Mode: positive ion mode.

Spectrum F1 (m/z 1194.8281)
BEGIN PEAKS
219.1759 / 414 C15H23O+
415.1782 / 114 C23H27O7+
563.2321 / 999
619.2950 / 625
675.3581 / 703 C40H51O9+
729.2959 / 149 C41H45O12+
731.4205 / 765 C44H59O9+
787.4836 / 323 C48H67O9+
843.5471 / 274 C52H75O9+
899.6092 / 265 C56H83O9+
END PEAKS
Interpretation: Ion formula probably C73H112NO12+. Retention time: 63.4 min.

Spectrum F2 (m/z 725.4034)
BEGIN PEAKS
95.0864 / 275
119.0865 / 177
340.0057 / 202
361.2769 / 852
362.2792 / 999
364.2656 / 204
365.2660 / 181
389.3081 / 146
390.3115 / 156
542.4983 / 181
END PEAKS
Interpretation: By mass alone: 119.0865 C9H11+, 95.0864 C7H11+. Retention time: 63.5 min.

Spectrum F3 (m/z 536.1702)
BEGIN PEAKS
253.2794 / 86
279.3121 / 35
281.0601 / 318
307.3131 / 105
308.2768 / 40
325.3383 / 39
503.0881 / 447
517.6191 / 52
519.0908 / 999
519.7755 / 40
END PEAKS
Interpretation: Reads as siloxane background ion. A better scan would help confirm this. Retention time: 63.5 min.

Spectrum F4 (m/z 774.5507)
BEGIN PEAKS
385.3229 / 349
390.2840 / 999 C27H36NO+
390.9220 / 42
435.4062 / 45
633.5943 / 37
756.5986 / 154
END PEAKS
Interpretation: Composition C45H77NO7P+; not identified further. A better scan would help confirm this. Retention time: 63.6 min.

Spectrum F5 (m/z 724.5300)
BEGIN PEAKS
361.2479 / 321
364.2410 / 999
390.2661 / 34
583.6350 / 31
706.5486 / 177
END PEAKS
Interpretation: Ion formula probably C41H75NO7P+. A better scan would help confirm this. Retention time: 63.7 min.

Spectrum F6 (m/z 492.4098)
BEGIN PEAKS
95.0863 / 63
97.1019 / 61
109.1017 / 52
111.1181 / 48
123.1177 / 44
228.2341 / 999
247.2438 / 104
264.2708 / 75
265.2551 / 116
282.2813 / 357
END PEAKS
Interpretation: Formula candidates: C30H54NO4+ (88% of fragment height). Top candidate: [M+H]+ of C30H53NO4. If C30H54NO4+: peaks explained: 282.2813 C18H36NO+, 265.2551 C18H33O+, 264.2708 C18H34N+, 247.2438 C18H31+, 228.2341 C14H30NO+, 123.1177 C9H15+, 111.1181 C8H15+, 109.1017 C8H13+, 97.1019 C7H13+, 95.0863 C7H11+. Retention time: 63.7 min.

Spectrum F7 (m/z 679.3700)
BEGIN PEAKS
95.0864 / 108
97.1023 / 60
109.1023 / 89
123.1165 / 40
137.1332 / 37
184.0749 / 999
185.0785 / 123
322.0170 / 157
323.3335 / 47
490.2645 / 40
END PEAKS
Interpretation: By mass alone: 109.1023 C8H13+, 97.1023 C7H13+, 95.0864 C7H11+. Retention time: 63.7 min.

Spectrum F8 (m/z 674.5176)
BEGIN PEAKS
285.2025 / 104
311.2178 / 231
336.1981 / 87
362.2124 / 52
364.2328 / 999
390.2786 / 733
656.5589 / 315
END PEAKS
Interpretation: Ion formula probably C37H73NO7P+. Retention time: 63.8 min.

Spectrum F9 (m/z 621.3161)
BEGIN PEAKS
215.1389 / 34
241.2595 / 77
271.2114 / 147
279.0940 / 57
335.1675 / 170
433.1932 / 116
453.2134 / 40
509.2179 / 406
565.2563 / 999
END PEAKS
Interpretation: Composition C33H51O7P2+; not identified further. A better scan would help confirm this. Some main peaks are unassigned, so the spectrum may be mixed. Retention time: 63.9 min.

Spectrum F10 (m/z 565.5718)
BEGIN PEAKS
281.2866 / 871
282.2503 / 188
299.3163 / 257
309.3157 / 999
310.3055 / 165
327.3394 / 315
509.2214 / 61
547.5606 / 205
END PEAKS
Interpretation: Ion formula probably C36H73N2O2+. Retention time: 63.9 min.

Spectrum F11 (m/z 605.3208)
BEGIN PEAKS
215.1311 / 95
223.0607 / 79
241.0927 / 117
243.1560 / 72
271.2266 / 409
279.1176 / 405 C15H20O3P+
297.1104 / 147
335.1801 / 999 C19H28O3P+
493.2254 / 240
549.2795 / 660
END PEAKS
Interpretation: [M+H]+ of C33H50O6P2, probably Bis (2,4-di-tert-butylphenyl) pentaerythritol diphosphite, CC(C)(C)c1ccc(OP2OCC3(CO2)COP(Oc2ccc(C(C)(C)C)cc2C(C)(C)C)OC3)c(C(C)(C)C)c1. Likely class: Benzene and substituted derivatives. A better scan would help confirm this. Retention time: 64.2 min.
Possible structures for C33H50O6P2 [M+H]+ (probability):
Bis (2,4-di-tert-butylphenyl) pentaerythritol diphosphite, CC(C)(C)c1ccc(OP2OCC3(CO2)COP(Oc2ccc(C(C)(C)C)cc2C(C)(C)C)OC3)c(C(C)(C)C)c1, p=0.73
something else, p=0.27

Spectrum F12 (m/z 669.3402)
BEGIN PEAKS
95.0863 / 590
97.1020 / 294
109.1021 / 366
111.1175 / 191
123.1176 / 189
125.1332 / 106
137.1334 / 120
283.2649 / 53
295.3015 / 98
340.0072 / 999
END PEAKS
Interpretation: By mass alone: 137.1334 C10H17+, 125.1332 C9H17+, 123.1176 C9H15+, 111.1175 C8H15+, 109.1021 C8H13+, 97.1020 C7H13+, 95.0863 C7H11+. Retention time: 64.3 min.

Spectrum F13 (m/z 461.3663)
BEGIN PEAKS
95.0862 / 214 C7H11+
97.1023 / 116 C7H13+
109.1020 / 147 C8H13+
121.1031 / 103 C9H13+
123.1175 / 94 C9H15+
149.0245 / 999 C8H5O3+
163.1129 / 124 C11H15O+
180.1396 / 231
197.1664 / 325
443.4326 / 85
END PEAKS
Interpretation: Ion formula probably C29H49O4+. Retention time: 64.3 min.
Possible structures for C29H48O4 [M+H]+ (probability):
1-O-decyl 2-O-undecyl benzene-1,2-dicarboxylate, CCCCCCCCCCCOC(=O)c1ccccc1C(=O)OCCCCCCCCCC, p=0.17
CCCCCCCCCCCCCCOC(=O)c1ccccc1C(=O)OC(C)CCC(C)C, p=0.03
something else, p=0.80

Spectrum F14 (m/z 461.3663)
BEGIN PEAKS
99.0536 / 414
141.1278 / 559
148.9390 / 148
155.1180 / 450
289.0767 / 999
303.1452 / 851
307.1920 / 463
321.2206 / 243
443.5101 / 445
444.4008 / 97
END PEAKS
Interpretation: Ion formula probably C29H49O4+. Some main peaks are unassigned, so the spectrum may be mixed. Retention time: 64.4 min.

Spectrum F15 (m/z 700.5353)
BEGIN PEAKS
337.3041 / 261
362.2964 / 41
364.2639 / 999 C18H39NO4P+
364.9281 / 33
390.3066 / 159
537.5621 / 47
682.5908 / 190
END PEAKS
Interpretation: Composition C39H75NO7P+; not identified further. A better scan would help confirm this. Retention time: 64.4 min.

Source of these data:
Species: Mus musculus
Instrument: LTQ Orbitrap Velos
Preparation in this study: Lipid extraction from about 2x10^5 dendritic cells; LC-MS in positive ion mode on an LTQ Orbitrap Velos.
Run details: treatment: untreated; method: lipidomics, positive mode, LTQ Orbitrap Velos; time: 0 h; material: dendritic cells
Dataset: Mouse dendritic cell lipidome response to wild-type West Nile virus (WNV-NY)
